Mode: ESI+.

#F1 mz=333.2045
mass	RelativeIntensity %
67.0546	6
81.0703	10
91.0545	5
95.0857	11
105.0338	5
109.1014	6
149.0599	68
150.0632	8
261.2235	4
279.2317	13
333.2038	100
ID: Ion C18H30NaO4+, likely [M+Na]+ of C18H30O4; structure open. Confidence 0.76. tR 4.8 min.
Annotated peaks: 67.0546 C5H7+ | 81.0703 C6H9+ | 91.0545 C7H7+ | 95.0857 C7H11+ | 105.0338 C7H5O+ | 109.1014 C8H13+ | 149.0599 C9H9O2+ loss of C9H21NaO2 | 333.2038 C18H30NaO4+ (precursor)

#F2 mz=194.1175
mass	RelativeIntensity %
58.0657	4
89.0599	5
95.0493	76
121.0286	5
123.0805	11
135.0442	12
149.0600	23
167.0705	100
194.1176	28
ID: The ion is C11H16NO2+. Confidence 0.92. tR 4.8 min.
Annotated peaks: 58.0657 C3H8N+ loss of C8H8O2 | 95.0493 C6H7O+ loss of C5H9NO | 121.0286 C7H5O2+ loss of C4H11N | 123.0805 C8H11O+ loss of C3H5NO | 135.0442 C8H7O2+ loss of C3H9N | 149.0600 C9H9O2+ loss of C2H7N | 194.1176 C11H16NO2+ (precursor)

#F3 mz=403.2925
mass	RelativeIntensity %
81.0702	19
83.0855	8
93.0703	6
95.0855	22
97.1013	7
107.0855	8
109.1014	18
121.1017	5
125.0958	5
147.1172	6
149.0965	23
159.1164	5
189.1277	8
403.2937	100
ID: Ion formula probably C22H40N2NaO3+. Another ion of the same compound would help confirm this. Confidence 0.64. tR 4.8 min.
Annotated peaks: 81.0702 C6H9+ | 83.0855 C6H11+ | 93.0703 C7H9+ | 95.0855 C7H11+ | 97.1013 C7H13+ | 107.0855 C8H11+ | 109.1014 C8H13+ | 121.1017 C9H13+ | 125.0958 C8H13O+ | 147.1172 C11H15+ | 149.0965 C10H13O+ | 159.1164 C12H15+ | 189.1277 C13H17O+ | 403.2937 C22H40N2NaO3+ (precursor)

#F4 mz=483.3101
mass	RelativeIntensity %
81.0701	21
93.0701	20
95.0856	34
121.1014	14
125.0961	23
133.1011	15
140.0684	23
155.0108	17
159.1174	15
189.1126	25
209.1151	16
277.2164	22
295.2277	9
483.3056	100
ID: Ion C28H44NaO5+, likely [M+Na]+ of C28H44O5; structure open. Class: Prenol lipids. A better scan would help confirm this. Confidence 0.85. tR 4.8 min.
Annotated peaks: 81.0701 C6H9+ | 93.0701 C7H9+ | 95.0856 C7H11+ | 121.1014 C9H13+ | 125.0961 C8H13O+ | 133.1011 C10H13+ | 159.1174 C12H15+ | 189.1126 C9H17O4+ | 209.1151 C10H18NaO3+ | 277.2164 C18H29O2+ | 295.2277 C18H31O3+ loss of C10H13NaO2 | 483.3056 C28H44NaO5+ (precursor)

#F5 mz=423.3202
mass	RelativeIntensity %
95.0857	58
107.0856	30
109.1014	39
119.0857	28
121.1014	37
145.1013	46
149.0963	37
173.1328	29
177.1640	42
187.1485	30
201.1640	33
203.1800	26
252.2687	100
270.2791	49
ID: Ion formula probably C24H43N2O4+. A better scan would help confirm this. Confidence 0.75. tR 5.1 min.
Annotated peaks: 95.0857 C7H11+ | 107.0856 C8H11+ | 109.1014 C8H13+ | 119.0857 C9H11+ | 121.1014 C9H13+ | 145.1013 C11H13+ | 149.0963 C10H13O+ | 173.1328 C13H17+ | 177.1640 C13H21+ | 187.1485 C14H19+ | 201.1640 C15H21+ | 203.1800 C15H23+ | 252.2687 C17H34N+ loss of C7H9NO4 | 270.2791 C17H36NO+ loss of C7H7NO3

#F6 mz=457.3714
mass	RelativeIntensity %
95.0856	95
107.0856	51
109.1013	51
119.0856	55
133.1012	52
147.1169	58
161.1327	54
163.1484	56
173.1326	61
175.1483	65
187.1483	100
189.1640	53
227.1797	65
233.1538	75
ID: Small ions: 173.1326 C13H17+, 163.1484 C12H19+, 161.1327 C12H17+, 147.1169 C11H15+, 133.1012 C10H13+, 119.0856 C9H11+, 109.1013 C8H13+, 107.0856 C8H11+, 95.0856 C7H11+. Formula candidates: C27H53O3S+, score 0.31. tR 4.7 min.

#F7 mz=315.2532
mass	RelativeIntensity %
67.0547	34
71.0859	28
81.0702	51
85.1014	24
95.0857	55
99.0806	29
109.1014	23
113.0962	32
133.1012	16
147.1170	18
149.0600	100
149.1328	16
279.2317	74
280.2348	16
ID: The ion is C18H35O4+. Another ion of the same compound would help confirm this. Confidence 0.98. tR 4.8 min.
Annotated peaks: 67.0547 C5H7+ | 71.0859 C5H11+ | 81.0702 C6H9+ | 85.1014 C6H13+ | 95.0857 C7H11+ | 99.0806 C6H11O+ | 109.1014 C8H13+ | 113.0962 C7H13O+ | 133.1012 C10H13+ loss of C8H22O4 | 147.1170 C11H15+ loss of C7H20O4 | 149.1328 C11H17+ loss of C7H18O4 | 279.2317 C18H31O2+ loss of 2 H2O

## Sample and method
Species: Mus musculus
Acquired on: Q Exactive
Preparation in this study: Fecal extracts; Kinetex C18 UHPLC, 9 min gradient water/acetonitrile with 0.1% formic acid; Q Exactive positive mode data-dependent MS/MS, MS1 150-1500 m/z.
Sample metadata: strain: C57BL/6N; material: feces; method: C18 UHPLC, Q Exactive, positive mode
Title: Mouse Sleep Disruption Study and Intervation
Tags: Sleep Disruption
